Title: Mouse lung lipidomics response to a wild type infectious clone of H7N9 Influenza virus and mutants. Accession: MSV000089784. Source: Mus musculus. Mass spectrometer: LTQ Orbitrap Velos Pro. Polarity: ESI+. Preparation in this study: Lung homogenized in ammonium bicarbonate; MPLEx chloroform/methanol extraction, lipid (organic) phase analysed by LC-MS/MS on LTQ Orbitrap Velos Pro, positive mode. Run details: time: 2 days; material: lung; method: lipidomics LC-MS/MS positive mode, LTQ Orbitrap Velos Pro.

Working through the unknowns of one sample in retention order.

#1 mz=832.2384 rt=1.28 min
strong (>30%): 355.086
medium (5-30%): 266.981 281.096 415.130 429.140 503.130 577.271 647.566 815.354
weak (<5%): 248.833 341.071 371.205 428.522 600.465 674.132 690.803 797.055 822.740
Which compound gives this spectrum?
Reads as siloxane background ion. A better scan would help confirm this. Estimated probability 0.93.

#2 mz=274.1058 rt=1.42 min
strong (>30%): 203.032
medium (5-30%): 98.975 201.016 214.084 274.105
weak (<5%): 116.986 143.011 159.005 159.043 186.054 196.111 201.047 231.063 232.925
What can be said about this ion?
No confident formula. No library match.

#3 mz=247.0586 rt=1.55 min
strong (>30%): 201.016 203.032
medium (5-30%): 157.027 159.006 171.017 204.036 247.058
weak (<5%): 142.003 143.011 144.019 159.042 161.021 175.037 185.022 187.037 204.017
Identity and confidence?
Precursor loses C2H6O to 201.016. Candidate ion formulas, none certain: C7H12N4O4P+ (86% of fragment height). The first would be C7H11N4O4P as [M+H]+. Under C7H12N4O4P+: peaks explained: 203.032 C5H8N4O3P+, 201.016 C5H6N4O3P+. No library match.

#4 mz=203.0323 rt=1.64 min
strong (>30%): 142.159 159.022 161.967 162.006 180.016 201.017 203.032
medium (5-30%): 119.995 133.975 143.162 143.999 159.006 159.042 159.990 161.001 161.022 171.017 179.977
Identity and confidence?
Precursor loses CO2 to 159.042. No confident formula. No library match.

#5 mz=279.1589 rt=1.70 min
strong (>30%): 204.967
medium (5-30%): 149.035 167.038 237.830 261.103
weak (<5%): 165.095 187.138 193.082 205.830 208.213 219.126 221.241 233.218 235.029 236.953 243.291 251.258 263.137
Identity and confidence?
The ion is C16H23O4+. A better scan would help confirm this. Much of the strong signal is not assigned to this ion.

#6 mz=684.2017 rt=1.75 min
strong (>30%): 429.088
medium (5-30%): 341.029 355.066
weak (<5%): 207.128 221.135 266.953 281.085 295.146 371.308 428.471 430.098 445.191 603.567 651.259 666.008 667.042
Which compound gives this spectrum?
Reads as siloxane background ion. A better scan would help confirm this. Estimated probability 0.93.

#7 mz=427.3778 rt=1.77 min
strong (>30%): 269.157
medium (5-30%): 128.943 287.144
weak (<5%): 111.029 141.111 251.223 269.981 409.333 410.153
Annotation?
The ion is C26H51O4+. A better scan would help confirm this. Much of the strong signal is not assigned to this ion.

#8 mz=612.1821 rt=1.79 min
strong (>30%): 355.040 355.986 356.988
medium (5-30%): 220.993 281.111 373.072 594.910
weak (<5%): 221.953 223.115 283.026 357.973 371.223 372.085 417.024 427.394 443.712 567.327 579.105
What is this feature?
Reads as siloxane background ion. A better scan would help confirm this. Estimated probability 0.93.

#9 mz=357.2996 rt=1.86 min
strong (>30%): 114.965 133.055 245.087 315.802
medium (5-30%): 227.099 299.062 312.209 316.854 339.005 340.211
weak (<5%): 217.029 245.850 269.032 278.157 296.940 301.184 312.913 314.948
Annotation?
Ion formula probably C21H41O4+. A better scan would help confirm this. Much of the strong signal is not assigned to this ion.

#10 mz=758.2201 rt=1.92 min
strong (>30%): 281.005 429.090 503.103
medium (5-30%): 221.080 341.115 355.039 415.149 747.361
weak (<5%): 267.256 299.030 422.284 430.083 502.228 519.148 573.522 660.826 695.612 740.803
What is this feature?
Reads as siloxane background ion. A better scan would help confirm this. Estimated probability 0.93.

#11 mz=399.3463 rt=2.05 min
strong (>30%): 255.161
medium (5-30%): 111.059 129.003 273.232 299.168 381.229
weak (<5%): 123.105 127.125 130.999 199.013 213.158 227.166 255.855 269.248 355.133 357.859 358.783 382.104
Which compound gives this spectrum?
The ion is C24H47O4+. A better scan would help confirm this. Much of the strong signal is not assigned to this ion.

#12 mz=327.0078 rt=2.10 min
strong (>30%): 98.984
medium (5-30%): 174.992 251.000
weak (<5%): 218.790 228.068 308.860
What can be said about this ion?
Ion formula probably C9H19Cl3O4P+.

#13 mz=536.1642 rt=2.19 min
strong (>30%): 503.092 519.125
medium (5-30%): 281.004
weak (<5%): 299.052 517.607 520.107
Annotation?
Reads as siloxane background ion. A better scan would help confirm this. Estimated probability 0.93.

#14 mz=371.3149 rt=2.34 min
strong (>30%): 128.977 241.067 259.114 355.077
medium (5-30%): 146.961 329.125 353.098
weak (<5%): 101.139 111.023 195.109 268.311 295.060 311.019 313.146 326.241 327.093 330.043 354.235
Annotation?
The ion is C22H43O4+. A better scan would help confirm this. Much of the strong signal is not assigned to this ion.

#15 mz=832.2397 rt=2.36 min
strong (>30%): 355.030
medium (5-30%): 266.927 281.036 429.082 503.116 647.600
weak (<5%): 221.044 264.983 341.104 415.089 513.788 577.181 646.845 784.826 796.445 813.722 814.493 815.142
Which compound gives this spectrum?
Reads as siloxane background ion. A better scan would help confirm this. Estimated probability 0.93.

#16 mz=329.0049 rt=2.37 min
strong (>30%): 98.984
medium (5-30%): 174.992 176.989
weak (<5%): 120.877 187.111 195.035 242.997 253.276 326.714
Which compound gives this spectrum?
Ion formula probably C9H19Cl3O4P+. What was isolated is the M+2 isotope of that ion. Estimated probability 0.68.

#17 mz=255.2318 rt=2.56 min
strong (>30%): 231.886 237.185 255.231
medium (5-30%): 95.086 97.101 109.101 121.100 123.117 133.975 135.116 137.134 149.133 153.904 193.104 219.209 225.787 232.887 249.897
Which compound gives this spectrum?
By mass alone: 123.117 C9H15+, 109.101 C8H13+, 97.101 C7H13+, 95.086 C7H11+. No confident formula. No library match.

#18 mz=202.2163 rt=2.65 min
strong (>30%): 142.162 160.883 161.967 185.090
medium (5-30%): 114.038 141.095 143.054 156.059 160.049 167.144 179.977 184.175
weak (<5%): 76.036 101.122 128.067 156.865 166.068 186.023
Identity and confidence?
The ion is C12H28NO+. A better scan would help confirm this. Much of the strong signal is not assigned to this ion.

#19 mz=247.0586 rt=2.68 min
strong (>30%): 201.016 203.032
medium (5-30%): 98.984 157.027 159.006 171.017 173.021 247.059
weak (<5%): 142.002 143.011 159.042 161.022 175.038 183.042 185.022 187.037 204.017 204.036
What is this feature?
Precursor loses C2H6O to 201.016. Candidate ion formulas, none certain: C7H12N4O4P+ (80% of fragment height). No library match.

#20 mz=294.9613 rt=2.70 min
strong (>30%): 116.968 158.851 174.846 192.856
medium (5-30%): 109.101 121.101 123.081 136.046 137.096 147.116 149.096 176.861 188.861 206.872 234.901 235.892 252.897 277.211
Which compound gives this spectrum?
Reads as inorganic or metal-containing ion. Estimated probability 0.80.

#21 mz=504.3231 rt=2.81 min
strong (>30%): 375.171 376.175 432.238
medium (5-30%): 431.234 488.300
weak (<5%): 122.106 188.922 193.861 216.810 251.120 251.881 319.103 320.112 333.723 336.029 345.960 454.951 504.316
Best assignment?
Ion formula probably C29H47NO4P+. Another ion of the same compound would help confirm this. Much of the strong signal is not assigned to this ion.

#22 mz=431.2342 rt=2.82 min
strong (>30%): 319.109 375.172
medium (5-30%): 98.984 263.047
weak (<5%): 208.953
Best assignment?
Precursor loses C4H8 to 375.172. Candidate ion formulas, none certain: C25H36O4P+ (95% of fragment height). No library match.

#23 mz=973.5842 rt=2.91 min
strong (>30%): 375.158 431.235 [C25H36O4P+] 487.265 [C35H35O2+]
medium (5-30%): 319.054
weak (<5%): 263.046 917.497
Best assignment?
Likely formula C29H43O4P ([2M+H]+, ion C58H87O8P2+). Another ion of the same compound would help confirm this. Estimated probability 0.71.

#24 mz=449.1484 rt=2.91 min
strong (>30%): 260.992 [C5H11O8P2+ (C14H20 lost)] 337.023 [C11H15O8P2+ (C8H16 lost)] 393.086 [C15H23O8P2+ (C4H8 lost)]
medium (5-30%): 99.026 136.999 [C3H6O4P+] 147.117 [C11H15+] 155.010 [C3H8O5P+] 449.148 [C19H31O8P2+ precursor]
weak (<5%): 98.984 163.016 163.051 175.014 193.026 197.003 197.058 211.036 243.018 313.275
Which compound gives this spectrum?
Likely formula C19H30O8P2 ([M+H]+, ion C19H31O8P2+). Estimated probability 0.71.
Possible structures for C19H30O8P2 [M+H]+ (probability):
- 0.51 CC(C)(C)c1ccc(OP2(=O)OCC3(COP(=O)(O)OC3)CO2)c(C(C)(C)C)c1
- 0.49 not listed

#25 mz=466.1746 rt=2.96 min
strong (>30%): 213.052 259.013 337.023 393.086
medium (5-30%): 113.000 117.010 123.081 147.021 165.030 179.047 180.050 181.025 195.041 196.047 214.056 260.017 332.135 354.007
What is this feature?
No confident formula. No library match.
